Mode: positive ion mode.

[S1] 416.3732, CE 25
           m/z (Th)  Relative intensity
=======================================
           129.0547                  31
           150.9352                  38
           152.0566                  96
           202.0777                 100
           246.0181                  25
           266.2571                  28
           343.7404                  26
Ion formula probably C24H50NO4+. Some main peaks are unassigned, so the spectrum may be mixed. Retention time: 508 s.

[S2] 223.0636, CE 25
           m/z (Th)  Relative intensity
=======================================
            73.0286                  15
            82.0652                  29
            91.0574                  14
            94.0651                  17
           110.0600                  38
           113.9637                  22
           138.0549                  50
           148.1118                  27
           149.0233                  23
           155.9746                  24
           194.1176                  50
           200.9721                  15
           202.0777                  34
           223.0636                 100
By mass alone: 110.0600 C6H8NO+, 94.0651 C6H8N+, 82.0652 C5H8N+, 73.0286 C3H5O2+. Retention time: 509 s.

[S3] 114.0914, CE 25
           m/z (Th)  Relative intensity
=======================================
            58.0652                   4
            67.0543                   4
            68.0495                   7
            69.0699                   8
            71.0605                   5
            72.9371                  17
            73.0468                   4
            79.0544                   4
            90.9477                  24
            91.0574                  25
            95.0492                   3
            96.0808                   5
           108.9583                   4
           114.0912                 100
Neutral losses: CH3NO to 69.0699. Assigned ions: 69.0699 C5H9+, 68.0495 C4H6N+. C6H12NO+; most likely C6H11NO as [M+H]+. No structure assigned. The spectrum may be mixed. Retention time: 510 s.

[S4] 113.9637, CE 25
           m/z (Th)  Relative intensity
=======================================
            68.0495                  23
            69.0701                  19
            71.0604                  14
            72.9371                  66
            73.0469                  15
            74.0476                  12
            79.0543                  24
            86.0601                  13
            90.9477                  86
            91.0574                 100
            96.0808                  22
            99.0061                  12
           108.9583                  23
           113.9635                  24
Not annotated. Retention time: 517 s.

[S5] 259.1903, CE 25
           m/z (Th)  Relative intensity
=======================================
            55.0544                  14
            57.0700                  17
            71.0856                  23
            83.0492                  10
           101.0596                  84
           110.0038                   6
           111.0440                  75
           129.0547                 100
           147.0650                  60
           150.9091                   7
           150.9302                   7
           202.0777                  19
Fragment formulas: 129.0547 C6H9O3+, 101.0596 C5H9O2+. [M+H]+ of C14H26O4; probably Mono(2-ethylhexyl) adipate, CCCCC(CC)COC(=O)CCCCC(=O)O or a near isomer. Estimated probability 0.83. Retention time: 518 s.
Candidates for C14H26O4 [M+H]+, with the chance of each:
- Mono(2-ethylhexyl) adipate, CCCCC(CC)COC(=O)CCCCC(=O)O, p=0.20
- Diisobutyl adipate, CC(C)COC(=O)CCCCC(=O)OCC(C)C, p=0.04
- not listed, p=0.76

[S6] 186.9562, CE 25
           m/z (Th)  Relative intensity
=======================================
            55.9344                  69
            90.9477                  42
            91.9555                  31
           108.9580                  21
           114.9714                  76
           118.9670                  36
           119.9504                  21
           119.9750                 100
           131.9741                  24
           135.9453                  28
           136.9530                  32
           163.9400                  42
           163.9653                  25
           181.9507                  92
Likely inorganic or metal-containing ion. Estimated probability 0.80. Retention time: 518 s.

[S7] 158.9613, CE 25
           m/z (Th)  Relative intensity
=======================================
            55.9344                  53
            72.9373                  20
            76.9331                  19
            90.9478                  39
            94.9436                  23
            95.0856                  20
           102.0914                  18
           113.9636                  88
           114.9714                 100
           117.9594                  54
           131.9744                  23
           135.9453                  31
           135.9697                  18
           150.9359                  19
Likely inorganic or metal-containing ion. Estimated probability 0.80. Retention time: 518 s.

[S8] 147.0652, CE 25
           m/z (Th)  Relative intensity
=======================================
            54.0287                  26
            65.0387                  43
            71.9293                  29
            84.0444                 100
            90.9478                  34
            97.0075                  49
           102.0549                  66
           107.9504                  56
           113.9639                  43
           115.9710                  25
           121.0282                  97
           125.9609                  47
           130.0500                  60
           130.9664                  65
Ion formula probably C6H11O4+. Some main peaks are unassigned, so the spectrum may be mixed. Retention time: 519 s.

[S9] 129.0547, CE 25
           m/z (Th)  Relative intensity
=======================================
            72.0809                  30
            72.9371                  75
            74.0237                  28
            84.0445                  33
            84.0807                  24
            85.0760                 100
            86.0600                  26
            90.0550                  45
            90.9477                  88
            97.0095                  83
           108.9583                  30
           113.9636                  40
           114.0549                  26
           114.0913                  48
By mass alone: 84.0445 C4H6NO+, 74.0237 C2H4NO2+. Retention time: 525 s.

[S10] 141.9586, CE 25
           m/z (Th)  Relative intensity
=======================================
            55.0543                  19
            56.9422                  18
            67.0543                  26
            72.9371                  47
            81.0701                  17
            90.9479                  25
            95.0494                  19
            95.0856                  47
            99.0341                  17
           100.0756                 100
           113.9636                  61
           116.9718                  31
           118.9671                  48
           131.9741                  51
Likely inorganic or metal-containing ion. Estimated probability 0.80. Retention time: 527 s.

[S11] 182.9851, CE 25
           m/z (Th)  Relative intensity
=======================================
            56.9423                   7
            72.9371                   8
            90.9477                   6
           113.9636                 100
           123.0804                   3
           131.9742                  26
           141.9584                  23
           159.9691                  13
Likely inorganic or metal-containing ion. Estimated probability 0.80. Retention time: 528 s.

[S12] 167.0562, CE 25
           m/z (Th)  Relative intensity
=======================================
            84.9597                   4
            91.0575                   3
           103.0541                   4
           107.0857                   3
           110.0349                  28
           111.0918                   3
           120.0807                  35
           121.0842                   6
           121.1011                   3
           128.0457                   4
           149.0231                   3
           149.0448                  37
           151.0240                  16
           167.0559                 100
Neutral losses: H2O to 149.0448. Main product ions: 149.0448 C6H5N4O+, 110.0349 C4H4N3O+. C6H7N4O2+; most likely C6H6N4O2 as [M+H]+. No structure assigned. Estimated probability 0.89. Retention time: 536 s.
Candidates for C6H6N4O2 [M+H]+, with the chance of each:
- 1-Methylxanthine, Cn1c(=O)[nH]c2nc[nH]c2c1=O, p=0.27
- 3-imino-5-methylpyrrolo[3,4-c]pyrazole-4,6-diol, Cn1c(O)c2c(c1O)C(=N)N=N2, p=0.03
- not listed, p=0.70

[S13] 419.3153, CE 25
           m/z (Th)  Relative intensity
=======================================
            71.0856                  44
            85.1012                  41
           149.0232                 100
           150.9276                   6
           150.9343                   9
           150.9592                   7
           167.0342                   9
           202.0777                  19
Peaks explained: 167.0342 C8H7O4+, 149.0232 C8H5O3+, 85.1012 C6H13+, 71.0856 C5H11+. [M+H]+ of C26H42O4; probably Diisononyl phthalate, CC(C)CCCCCCOC(=O)c1ccccc1C(=O)OCCCCCCC(C)C or a near isomer. Class: Benzene and substituted derivatives. Estimated probability 0.83. Retention time: 537 s.
Candidates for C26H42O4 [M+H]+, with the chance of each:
- Diisononyl phthalate, CC(C)CCCCCCOC(=O)c1ccccc1C(=O)OCCCCCCC(C)C, p=0.21
- Bis(3,5,5-trimethylhexyl) phthalate, CC(CCOC(=O)c1ccccc1C(=O)OCCC(C)CC(C)(C)C)CC(C)(C)C, p=0.09
- bis(2,4-dimethylheptyl) benzene-1,2-dicarboxylate, CCCC(C)CC(C)COC(=O)c1ccccc1C(=O)OCC(C)CC(C)CCC, p=0.05
- Dinonyl phthalate, CCCCCCCCCOC(=O)c1ccccc1C(=O)OCCCCCCCCC, p=0.04
- not listed, p=0.61

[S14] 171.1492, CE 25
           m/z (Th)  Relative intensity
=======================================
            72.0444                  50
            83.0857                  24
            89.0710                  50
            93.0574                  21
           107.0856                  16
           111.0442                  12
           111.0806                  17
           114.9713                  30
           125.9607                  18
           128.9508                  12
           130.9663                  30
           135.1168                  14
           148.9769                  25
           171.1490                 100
Peaks explained: 89.0710 C3H9N2O+, 83.0857 C6H11+, 72.0444 C3H6NO+. Ion formula probably C9H19N2O+. Estimated probability 0.81. Retention time: 543 s.

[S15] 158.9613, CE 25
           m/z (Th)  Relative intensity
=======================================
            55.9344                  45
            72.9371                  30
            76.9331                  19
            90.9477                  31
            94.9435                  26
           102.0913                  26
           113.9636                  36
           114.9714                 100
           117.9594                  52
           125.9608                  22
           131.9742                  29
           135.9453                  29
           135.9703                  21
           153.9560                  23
Likely inorganic or metal-containing ion. Estimated probability 0.80. Retention time: 544 s.

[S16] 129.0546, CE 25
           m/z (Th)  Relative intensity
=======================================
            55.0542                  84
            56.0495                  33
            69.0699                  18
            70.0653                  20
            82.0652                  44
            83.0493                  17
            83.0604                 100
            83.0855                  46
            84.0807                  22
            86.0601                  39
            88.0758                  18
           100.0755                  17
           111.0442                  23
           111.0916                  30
Neutral losses: H2O to 111.0442, CH2O2 to 83.0493, C2H2O3 to 55.0542. By mass alone: 111.0442 C6H7O2+, 83.0604 C4H7N2+, 69.0699 C5H9+, 56.0495 C3H6N+, 55.0542 C4H7+. Retention time: 546 s.

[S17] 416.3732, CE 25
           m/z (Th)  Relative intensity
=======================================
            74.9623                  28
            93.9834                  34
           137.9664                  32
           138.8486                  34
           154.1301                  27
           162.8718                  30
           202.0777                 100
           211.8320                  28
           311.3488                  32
Ion formula probably C24H50NO4+. Some main peaks are unassigned, so the spectrum may be mixed. Retention time: 552 s.

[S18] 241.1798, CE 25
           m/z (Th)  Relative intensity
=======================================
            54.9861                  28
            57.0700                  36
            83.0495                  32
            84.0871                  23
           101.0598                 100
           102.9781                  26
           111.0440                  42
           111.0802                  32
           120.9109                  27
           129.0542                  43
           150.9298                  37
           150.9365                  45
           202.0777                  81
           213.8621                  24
Main product ions: 129.0542 C6H9O3+, 111.0440 C6H7O2+, 101.0598 C5H9O2+. Tentatively dibutyladipate, CCCCOC(=O)CCCCC(=O)OCCCC or a related isomer (C14H26O4, [M+H-H2O]+). Some main peaks are unassigned, so the spectrum may be mixed. Retention time: 554 s.

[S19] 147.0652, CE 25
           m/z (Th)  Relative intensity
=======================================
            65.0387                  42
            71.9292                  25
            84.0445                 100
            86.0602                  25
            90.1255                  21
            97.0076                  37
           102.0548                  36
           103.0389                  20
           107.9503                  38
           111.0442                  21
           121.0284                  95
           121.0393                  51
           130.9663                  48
Neutral losses: 2 H2O to 111.0442. The ion is C6H11O4+. This scan alone may not settle the call. Some main peaks are unassigned, so the spectrum may be mixed. Retention time: 562 s.

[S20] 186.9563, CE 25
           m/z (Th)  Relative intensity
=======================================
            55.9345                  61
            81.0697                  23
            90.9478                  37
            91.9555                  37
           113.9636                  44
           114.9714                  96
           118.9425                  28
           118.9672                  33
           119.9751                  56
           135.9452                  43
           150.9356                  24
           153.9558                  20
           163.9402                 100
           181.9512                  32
Likely inorganic or metal-containing ion. Estimated probability 0.80. Retention time: 562 s.

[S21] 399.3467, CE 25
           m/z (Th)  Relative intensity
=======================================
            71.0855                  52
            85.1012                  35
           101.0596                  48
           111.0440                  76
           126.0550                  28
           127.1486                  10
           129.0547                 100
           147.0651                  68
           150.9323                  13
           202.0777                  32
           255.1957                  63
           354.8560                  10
Peaks explained: 255.1957 C15H27O3+, 147.0651 C6H11O4+, 129.0547 C6H9O3+, 111.0440 C6H7O2+. C24H47O4+; most likely C24H46O4 as [M+H]+. No structure assigned. Class: Fatty Acyls. Estimated probability 0.99. Retention time: 569 s.
Candidates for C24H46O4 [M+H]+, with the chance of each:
- bis(7-methyloctyl) hexanedioate, CC(C)CCCCCCOC(=O)CCCCC(=O)OCCCCCCC(C)C, p=0.21
- bis(3,5,5-trimethylhexyl) hexanedioate, CC(CCOC(=O)CCCCC(=O)OCCC(C)CC(C)(C)C)CC(C)(C)C, p=0.05
- not listed, p=0.74

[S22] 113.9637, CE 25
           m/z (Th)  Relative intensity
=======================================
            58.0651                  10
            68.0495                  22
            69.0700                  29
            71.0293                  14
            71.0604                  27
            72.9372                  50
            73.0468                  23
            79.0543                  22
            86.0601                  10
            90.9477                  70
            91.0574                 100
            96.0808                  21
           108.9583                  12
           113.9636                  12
No confident match or formula. Retention time: 580 s.

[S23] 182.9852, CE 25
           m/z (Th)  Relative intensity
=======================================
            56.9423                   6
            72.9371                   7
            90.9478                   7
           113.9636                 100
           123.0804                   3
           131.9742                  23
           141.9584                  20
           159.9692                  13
Likely inorganic or metal-containing ion. Estimated probability 0.80. Retention time: 581 s.

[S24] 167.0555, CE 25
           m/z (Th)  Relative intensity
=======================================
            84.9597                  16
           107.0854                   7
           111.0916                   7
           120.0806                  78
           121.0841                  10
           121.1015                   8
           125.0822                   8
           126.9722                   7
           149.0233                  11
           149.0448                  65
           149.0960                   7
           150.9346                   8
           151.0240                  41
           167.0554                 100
Neutral losses: H2O to 149.0448. By mass alone: 149.0448 C5H9O5+. Retention time: 582 s.

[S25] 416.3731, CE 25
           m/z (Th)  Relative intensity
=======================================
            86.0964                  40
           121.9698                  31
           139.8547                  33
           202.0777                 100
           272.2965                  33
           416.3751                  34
Ion formula probably C24H50NO4+. Retention time: 588 s.

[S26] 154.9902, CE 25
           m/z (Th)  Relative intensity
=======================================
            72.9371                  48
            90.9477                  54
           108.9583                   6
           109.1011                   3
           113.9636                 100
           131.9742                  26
Likely inorganic or metal-containing ion. Estimated probability 0.80. Retention time: 590 s.

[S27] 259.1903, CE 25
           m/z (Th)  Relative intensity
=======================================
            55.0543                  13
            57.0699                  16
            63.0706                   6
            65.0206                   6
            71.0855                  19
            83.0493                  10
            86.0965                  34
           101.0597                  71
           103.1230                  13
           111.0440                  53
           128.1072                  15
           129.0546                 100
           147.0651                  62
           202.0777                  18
By mass alone: 147.0651 C6H11O4+, 129.0546 C6H9O3+, 101.0597 C5H9O2+, 86.0965 C5H12N+, 71.0855 C5H11+. Retention time: 590 s.

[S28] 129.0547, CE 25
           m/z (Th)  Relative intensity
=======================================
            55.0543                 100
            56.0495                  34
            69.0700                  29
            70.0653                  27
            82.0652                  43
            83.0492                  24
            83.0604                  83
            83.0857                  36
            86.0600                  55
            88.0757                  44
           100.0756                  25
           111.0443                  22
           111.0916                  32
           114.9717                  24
Neutral losses: C2H2O3 to 55.0543. By mass alone: 83.0604 C4H7N2+, 83.0492 C5H7O+, 69.0700 C5H9+, 56.0495 C3H6N+, 55.0543 C4H7+. The spectrum may be mixed. Retention time: 591 s.

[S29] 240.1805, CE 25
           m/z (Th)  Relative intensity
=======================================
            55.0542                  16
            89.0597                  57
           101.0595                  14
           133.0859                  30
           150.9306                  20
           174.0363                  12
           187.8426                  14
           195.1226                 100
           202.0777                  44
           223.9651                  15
Neutral losses: C2H7N to 195.1226. Ion formula probably C10H26NO5+. This spectrum alone may not be enough to confirm it. Estimated probability 0.82. Retention time: 597 s.
Candidates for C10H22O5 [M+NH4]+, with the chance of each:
- 3,6,9,12-Tetraoxatetradecan-1-ol, CCOCCOCCOCCOCCO, p=0.36
- not listed, p=0.64

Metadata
Species: Homo sapiens
Acquired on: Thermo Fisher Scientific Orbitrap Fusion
Run details: material: infant stool; clinical group: maternal vitamin D sufficient (25-D >45 ng/mL); extract: methanol; chromatography: Reversed phase; Phenomenex Luna C18 (100 mm x 1 mm, 3-micron, 100 angstrom Pore); sample source: Infant Stool MS Ionization; vitamin d status: High
Data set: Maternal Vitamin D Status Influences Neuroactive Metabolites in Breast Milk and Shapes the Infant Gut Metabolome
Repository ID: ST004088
